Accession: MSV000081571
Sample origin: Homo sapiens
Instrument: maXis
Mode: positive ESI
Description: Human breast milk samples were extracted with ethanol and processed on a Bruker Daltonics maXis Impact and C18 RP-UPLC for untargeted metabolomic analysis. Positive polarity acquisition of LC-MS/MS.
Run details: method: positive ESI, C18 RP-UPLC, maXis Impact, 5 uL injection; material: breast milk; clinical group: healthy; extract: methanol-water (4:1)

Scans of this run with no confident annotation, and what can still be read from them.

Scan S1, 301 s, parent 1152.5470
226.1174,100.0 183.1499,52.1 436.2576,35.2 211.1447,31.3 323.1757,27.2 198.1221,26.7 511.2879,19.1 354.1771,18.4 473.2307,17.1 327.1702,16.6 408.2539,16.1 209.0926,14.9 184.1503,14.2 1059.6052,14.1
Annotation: Formula: undetermined. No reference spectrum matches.

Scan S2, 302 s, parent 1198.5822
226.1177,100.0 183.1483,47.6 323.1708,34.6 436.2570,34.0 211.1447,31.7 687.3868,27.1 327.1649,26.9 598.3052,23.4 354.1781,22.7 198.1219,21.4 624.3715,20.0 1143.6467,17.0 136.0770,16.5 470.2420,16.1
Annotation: Formula: undetermined. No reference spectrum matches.

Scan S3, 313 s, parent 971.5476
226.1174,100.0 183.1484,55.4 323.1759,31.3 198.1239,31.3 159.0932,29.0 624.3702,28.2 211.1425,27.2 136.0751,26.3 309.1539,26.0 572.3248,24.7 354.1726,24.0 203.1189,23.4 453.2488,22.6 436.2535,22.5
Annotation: Formula: undetermined. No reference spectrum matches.

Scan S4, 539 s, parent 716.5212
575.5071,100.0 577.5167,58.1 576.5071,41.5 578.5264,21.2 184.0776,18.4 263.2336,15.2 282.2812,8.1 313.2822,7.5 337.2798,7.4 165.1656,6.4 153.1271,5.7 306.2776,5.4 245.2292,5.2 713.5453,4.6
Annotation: Ion formula C39H75NO8P+; adduct and structure open.
